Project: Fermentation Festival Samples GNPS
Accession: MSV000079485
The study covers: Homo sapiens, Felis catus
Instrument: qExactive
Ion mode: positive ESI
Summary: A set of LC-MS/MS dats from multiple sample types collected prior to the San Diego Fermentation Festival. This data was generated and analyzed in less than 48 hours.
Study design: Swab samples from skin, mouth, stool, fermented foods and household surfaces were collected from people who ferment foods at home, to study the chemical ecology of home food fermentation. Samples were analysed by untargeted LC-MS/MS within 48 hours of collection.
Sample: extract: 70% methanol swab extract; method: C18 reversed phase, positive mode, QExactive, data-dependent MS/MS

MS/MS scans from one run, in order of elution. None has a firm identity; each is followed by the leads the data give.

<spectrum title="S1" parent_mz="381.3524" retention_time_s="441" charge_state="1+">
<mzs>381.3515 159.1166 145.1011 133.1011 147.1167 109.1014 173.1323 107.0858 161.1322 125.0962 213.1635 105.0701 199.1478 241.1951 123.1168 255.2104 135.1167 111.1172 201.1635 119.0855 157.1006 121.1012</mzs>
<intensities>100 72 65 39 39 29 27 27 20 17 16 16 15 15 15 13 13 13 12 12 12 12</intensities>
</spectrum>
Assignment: By mass alone: 173.1323 C13H17+, 161.1322 C12H17+, 159.1166 C12H15+, 157.1006 C12H13+, 147.1167 C11H15+, 145.1011 C11H13+, 135.1167 C10H15+, 133.1011 C10H13+, 125.0962 C8H13O+, 123.1168 C9H15+, 119.0855 C9H11+, 111.1172 C8H15+, 109.1014 C8H13+, 107.0858 C8H11+, 105.0701 C8H9+. No formula scored well. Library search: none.

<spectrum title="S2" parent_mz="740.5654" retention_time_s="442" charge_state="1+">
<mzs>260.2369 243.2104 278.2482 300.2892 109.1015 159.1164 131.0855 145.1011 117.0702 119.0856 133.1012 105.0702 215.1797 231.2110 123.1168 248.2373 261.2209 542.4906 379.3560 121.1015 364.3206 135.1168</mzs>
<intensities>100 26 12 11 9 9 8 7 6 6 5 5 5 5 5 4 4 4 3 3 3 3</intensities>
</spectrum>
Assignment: By mass alone: 159.1164 C12H15+, 145.1011 C11H13+, 133.1012 C10H13+, 131.0855 C10H11+, 119.0856 C9H11+, 117.0702 C9H9+, 109.1015 C8H13+, 105.0702 C8H9+. No formula scored well. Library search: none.

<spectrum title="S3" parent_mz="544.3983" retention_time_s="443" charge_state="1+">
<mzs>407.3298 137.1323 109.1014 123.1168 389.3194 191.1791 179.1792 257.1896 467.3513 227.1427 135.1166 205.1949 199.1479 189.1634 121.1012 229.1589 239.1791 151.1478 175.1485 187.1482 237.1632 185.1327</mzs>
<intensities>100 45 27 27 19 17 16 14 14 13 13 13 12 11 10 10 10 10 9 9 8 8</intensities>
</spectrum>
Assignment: By mass alone: 151.1478 C11H19+, 137.1323 C10H17+, 135.1166 C10H15+, 123.1168 C9H15+, 109.1014 C8H13+. No formula scored well. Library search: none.

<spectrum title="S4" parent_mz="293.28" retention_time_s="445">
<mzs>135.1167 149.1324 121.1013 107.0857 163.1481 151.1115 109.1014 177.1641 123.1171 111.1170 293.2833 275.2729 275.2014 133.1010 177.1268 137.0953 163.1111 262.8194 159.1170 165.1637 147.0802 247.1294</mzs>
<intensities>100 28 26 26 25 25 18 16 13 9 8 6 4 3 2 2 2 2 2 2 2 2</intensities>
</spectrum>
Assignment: No formula scored well. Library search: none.

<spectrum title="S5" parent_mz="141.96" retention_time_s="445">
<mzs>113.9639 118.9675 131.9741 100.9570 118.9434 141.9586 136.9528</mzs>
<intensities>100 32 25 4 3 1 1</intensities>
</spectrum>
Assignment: Likely inorganic or metal-containing ion. Confidence 0.80.

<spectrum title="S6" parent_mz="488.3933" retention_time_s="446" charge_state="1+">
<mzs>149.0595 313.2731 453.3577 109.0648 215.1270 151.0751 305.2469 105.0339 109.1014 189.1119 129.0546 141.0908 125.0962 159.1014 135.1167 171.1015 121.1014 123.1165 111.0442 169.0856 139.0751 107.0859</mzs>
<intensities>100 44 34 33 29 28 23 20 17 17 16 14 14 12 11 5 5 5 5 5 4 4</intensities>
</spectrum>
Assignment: By mass alone: 171.1015 C9H15O3+, 159.1014 C8H15O3+, 141.0908 C8H13O2+, 135.1167 C10H15+, 129.0546 C6H9O3+, 125.0962 C8H13O+, 109.1014 C8H13+, 109.0648 C7H9O+. No formula scored well. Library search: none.

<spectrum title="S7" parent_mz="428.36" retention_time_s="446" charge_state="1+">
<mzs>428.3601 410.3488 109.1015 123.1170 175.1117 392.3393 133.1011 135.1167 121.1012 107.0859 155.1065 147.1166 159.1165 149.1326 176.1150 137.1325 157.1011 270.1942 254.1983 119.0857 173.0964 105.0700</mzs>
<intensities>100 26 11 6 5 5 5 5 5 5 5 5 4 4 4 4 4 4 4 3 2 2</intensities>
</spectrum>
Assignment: Composition C29H47O2+; not identified further. The selected precursor is its M+1 isotope peak. Confidence 0.93.

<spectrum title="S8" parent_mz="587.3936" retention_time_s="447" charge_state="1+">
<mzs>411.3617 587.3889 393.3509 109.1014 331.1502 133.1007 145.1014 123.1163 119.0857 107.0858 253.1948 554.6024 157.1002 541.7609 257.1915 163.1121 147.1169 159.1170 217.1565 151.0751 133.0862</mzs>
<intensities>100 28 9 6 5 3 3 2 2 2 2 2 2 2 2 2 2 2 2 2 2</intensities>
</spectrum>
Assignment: By mass alone: 109.1014 C8H13+. No formula scored well. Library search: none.
